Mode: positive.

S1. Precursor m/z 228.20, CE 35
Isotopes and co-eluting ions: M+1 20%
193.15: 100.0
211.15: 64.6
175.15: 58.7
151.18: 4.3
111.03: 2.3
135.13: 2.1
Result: Ion formula C13H26NO2+; adduct and structure open. This scan alone may not settle the call. Eluted at 33.0 min.

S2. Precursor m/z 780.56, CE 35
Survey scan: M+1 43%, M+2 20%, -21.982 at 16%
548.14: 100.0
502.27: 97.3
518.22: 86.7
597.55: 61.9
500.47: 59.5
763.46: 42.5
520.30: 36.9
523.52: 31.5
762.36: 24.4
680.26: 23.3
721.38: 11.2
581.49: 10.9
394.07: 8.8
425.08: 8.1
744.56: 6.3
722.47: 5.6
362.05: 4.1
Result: Ion formula probably C42H80NNaO8P+. Another ion of the same compound would help confirm this. Eluted at 33.0 min.

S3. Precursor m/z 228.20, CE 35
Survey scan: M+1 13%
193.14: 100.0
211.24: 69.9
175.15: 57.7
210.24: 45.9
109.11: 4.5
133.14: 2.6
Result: Ion formula probably C13H26NO2+. This scan alone may not settle the call. Eluted at 33.0 min.

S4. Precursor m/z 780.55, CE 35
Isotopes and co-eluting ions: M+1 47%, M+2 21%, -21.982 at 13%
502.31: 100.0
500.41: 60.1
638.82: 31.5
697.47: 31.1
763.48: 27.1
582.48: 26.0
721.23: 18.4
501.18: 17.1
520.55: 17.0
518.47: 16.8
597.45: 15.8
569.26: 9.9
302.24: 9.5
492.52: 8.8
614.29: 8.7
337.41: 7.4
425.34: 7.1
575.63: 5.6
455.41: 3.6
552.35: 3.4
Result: Ion formula probably C42H80NNaO8P+. Another ion of the same compound would help confirm this. Eluted at 33.1 min.

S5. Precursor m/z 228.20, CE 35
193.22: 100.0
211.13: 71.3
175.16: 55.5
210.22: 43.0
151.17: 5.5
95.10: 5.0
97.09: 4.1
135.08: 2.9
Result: Ion formula C13H26NO2+; adduct and structure open. This scan alone may not settle the call. Eluted at 33.1 min.

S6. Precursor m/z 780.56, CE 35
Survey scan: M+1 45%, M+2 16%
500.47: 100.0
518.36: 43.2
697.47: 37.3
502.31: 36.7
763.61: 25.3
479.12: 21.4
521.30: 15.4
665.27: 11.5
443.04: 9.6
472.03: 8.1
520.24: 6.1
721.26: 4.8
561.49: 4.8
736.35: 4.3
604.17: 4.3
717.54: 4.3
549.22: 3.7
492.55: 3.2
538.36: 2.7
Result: Ion formula probably C42H80NNaO8P+. Eluted at 33.1 min.

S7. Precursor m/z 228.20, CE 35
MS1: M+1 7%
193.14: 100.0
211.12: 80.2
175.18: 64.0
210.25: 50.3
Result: Ion formula probably C13H26NO2+. This scan alone may not settle the call. Eluted at 33.1 min.

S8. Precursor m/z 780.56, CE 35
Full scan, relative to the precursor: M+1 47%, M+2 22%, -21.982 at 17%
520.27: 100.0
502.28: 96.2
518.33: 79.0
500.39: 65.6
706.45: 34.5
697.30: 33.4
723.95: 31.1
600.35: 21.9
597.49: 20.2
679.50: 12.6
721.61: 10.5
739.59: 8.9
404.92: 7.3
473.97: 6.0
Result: Ion formula probably C42H80NNaO8P+. Another ion of the same compound would help confirm this. Eluted at 33.1 min.

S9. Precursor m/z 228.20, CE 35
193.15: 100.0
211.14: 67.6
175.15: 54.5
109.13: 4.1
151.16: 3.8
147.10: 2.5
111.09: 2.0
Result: Ion formula C13H26NO2+; adduct and structure open. This scan alone may not settle the call. Eluted at 33.1 min.

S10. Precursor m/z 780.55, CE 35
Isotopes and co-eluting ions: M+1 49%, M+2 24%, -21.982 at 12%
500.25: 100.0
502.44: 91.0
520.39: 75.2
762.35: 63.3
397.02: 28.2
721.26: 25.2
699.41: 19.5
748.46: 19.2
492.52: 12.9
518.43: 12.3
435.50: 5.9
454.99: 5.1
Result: Ion formula probably C42H80NNaO8P+. Eluted at 33.1 min.

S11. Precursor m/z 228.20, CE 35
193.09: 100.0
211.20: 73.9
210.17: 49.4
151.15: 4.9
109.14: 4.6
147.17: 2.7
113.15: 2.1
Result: Ion formula C13H26NO2+; adduct and structure open. This scan alone may not settle the call. Eluted at 33.2 min.

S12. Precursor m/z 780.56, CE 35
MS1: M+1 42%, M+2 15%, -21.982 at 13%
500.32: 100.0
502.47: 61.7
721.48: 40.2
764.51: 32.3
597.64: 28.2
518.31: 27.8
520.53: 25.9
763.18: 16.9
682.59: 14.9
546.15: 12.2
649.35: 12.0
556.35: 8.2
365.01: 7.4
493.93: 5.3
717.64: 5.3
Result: Ion formula probably C42H80NNaO8P+. Another ion of the same compound would help confirm this. Eluted at 33.2 min.

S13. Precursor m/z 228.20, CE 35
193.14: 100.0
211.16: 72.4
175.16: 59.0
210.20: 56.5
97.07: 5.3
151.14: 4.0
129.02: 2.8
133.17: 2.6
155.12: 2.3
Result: Ion formula probably C13H26NO2+. This scan alone may not settle the call. Eluted at 33.2 min.

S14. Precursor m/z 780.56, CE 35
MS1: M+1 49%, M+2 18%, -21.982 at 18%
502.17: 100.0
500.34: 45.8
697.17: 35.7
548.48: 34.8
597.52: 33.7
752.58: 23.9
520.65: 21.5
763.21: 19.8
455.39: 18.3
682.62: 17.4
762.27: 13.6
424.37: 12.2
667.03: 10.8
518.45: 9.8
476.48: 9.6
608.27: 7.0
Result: Ion formula probably C42H80NNaO8P+. Another ion of the same compound would help confirm this. Eluted at 33.2 min.

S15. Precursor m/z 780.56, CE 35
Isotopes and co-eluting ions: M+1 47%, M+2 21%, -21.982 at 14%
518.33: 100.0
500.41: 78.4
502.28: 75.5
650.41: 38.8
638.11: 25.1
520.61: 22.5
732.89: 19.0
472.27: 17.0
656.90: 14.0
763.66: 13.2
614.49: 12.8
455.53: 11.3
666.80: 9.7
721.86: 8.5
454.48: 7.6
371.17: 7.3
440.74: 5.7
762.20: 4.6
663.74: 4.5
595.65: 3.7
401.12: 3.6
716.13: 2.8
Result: Ion formula probably C42H80NNaO8P+. Eluted at 33.2 min.

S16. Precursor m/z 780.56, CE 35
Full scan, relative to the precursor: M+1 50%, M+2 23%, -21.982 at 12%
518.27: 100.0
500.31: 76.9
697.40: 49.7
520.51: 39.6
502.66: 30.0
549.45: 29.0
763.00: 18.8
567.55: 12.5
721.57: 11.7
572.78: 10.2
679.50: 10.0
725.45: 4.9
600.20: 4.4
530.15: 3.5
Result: Ion formula probably C42H80NNaO8P+. Another ion of the same compound would help confirm this. Eluted at 33.3 min.

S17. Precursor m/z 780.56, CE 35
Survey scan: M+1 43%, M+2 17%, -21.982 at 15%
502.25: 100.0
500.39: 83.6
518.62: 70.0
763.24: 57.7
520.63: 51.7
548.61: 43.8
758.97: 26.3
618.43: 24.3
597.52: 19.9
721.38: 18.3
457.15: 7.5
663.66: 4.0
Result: Ion formula probably C42H80NNaO8P+. Another ion of the same compound would help confirm this. Eluted at 33.3 min.

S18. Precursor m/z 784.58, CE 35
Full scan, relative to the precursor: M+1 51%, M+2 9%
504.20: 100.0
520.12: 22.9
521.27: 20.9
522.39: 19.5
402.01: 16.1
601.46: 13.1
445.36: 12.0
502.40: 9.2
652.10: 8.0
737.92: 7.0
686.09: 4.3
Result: Ion formula probably C44H83NO8P+. Eluted at 33.3 min.

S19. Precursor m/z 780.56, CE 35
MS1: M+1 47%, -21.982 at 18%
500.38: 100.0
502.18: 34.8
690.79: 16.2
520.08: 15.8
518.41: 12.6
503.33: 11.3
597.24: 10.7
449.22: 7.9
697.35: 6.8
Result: Ion formula probably C42H80NNaO8P+. Eluted at 33.4 min.

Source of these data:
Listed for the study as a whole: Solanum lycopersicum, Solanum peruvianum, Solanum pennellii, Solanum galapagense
Instrument: LTQ-FT (Thermo Fisher Scientific)
Run details: cultivar: Furikoma; organism: Solanum lycopersicum; tissue: fruit
Study: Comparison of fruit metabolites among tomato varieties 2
